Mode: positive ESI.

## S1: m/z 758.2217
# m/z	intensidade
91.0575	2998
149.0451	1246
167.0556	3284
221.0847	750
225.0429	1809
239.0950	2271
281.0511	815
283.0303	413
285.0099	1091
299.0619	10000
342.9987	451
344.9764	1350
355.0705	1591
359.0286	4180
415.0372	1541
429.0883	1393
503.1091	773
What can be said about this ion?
Likely siloxane background ion. Observed at 645 s.

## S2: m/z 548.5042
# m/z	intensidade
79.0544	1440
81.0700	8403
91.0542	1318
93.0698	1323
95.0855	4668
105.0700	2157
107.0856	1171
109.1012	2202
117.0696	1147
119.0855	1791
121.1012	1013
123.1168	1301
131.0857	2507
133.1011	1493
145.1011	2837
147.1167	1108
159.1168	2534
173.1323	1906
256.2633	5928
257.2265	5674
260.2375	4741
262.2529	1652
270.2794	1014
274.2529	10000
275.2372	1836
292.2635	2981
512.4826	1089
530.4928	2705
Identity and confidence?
Tentatively the lipid Cer 35:3;O2 (C35H65NO3, [M+H]+). Observed at 650 s.
Peak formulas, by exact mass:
- 530.4928: C35H64NO2+ loss of H2O
- 512.4826: C35H62NO+ loss of 2 H2O
- 292.2635: C19H34NO+
- 275.2372: C19H31O+
- 274.2529: C19H32N+
- 270.2794: C17H36NO+
- 262.2529: C18H32N+
- 260.2375: C18H30N+
- 257.2265: C19H29+
- 256.2633: C16H34NO+
- 173.1323: C13H17+
- 159.1168: C12H15+
- 147.1167: C11H15+
- 145.1011: C11H13+
- 133.1011: C10H13+
- 131.0857: C10H11+
- 123.1168: C9H15+
- 121.1012: C9H13+
- 119.0855: C9H11+
- 117.0696: C9H9+
- 109.1012: C8H13+
- 107.0856: C8H11+
- 105.0700: C8H9+
- 95.0855: C7H11+
- 93.0698: C7H9+
- 91.0542: C7H7+
- 81.0700: C6H9+
- 79.0544: C6H7+

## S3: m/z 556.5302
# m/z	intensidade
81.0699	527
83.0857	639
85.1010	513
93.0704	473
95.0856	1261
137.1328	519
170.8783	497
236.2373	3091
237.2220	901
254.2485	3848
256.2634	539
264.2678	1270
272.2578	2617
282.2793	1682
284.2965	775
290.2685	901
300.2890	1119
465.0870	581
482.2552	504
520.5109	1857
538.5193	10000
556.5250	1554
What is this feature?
Tentatively the lipid Cer 34:0;O3 (C34H69NO4, [M+H]+). Observed at 658 s.
Peak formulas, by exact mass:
- 556.5250: precursor
- 538.5193: C34H68NO3+ loss of H2O
- 520.5109: C34H66NO2+ loss of 2 H2O
- 300.2890: C18H38NO2+
- 290.2685: C16H36NO3+
- 284.2965: C18H38NO+
- 282.2793: C18H36NO+
- 272.2578: C16H34NO2+
- 264.2678: C18H34N+
- 256.2634: C16H34NO+
- 254.2485: C16H32NO+
- 237.2220: C16H29O+
- 236.2373: C16H30N+
- 137.1328: C10H17+
- 95.0856: C7H11+
- 93.0704: C7H9+
- 85.1010: C6H13+
- 83.0857: C6H11+
- 81.0699: C6H9+

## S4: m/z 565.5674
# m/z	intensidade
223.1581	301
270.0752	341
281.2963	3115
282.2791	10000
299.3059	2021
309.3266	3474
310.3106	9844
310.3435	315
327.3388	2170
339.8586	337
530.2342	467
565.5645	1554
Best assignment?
[M+H]+ of C36H72N2O2; probably N-[2-(hexadecanoylamino)ethyl]octadecanamide, CCCCCCCCCCCCCCCCCC(=O)NCCNC(=O)CCCCCCCCCCCCCCC or a near isomer. Observed at 664 s.
Structure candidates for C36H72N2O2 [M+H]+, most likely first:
- N-[2-(hexadecanoylamino)ethyl]octadecanamide, CCCCCCCCCCCCCCCCCC(=O)NCCNC(=O)CCCCCCCCCCCCCCC 0.73
- none of these 0.27
Peak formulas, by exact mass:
- 565.5645: precursor
- 327.3388: C20H43N2O+
- 310.3106: C20H40NO+
- 309.3266: C20H41N2+
- 299.3059: C18H39N2O+
- 282.2791: C18H36NO+
- 281.2963: C18H37N2+

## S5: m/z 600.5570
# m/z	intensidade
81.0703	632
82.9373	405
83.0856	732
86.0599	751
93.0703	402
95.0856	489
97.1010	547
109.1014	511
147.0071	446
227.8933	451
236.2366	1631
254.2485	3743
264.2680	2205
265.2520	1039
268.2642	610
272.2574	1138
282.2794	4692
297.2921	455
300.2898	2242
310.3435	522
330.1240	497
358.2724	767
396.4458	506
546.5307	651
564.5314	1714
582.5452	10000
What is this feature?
C36H74NO5+; most likely C36H73NO5 as [M+H]+. No structure assigned. Observed at 685 s.
Peak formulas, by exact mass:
- 582.5452: C36H72NO4+ loss of H2O
- 564.5314: C36H70NO3+ loss of 2 H2O
- 300.2898: C18H38NO2+
- 282.2794: C18H36NO+
- 272.2574: C16H34NO2+
- 268.2642: C17H34NO+
- 265.2520: C18H33O+
- 264.2680: C18H34N+
- 254.2485: C16H32NO+
- 236.2366: C16H30N+
- 109.1014: C8H13+
- 97.1010: C7H13+
- 95.0856: C7H11+
- 93.0703: C7H9+
- 86.0599: C4H8NO+
- 83.0856: C6H11+
- 81.0703: C6H9+

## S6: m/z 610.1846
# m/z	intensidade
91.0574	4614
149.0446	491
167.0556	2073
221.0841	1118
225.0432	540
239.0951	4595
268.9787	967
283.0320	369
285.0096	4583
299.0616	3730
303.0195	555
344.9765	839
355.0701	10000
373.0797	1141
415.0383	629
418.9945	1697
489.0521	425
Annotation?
Likely siloxane background ion. Observed at 692 s.

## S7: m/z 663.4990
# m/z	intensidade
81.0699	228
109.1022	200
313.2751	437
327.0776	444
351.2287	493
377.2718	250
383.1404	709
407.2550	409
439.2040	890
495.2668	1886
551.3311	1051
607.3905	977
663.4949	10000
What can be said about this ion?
Best ion formula, uncertain: C41H68NaO5+. Another ion of the same compound would help confirm this. Observed at 703 s.

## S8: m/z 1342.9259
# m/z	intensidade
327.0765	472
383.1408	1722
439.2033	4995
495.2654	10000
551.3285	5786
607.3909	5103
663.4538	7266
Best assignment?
Composition C84H130NO8P2+; not identified further. Another ion of the same compound would help confirm this. Some main peaks are unassigned, so the spectrum may be mixed. Observed at 707 s.

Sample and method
Source: Tunicata
MS platform: 6545 Q-TOF LC/MS
Preparation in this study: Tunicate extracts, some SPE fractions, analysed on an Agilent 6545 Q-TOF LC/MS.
Material: tunicate
Method: Agilent 6545 Q-TOF LC/MS
Dataset: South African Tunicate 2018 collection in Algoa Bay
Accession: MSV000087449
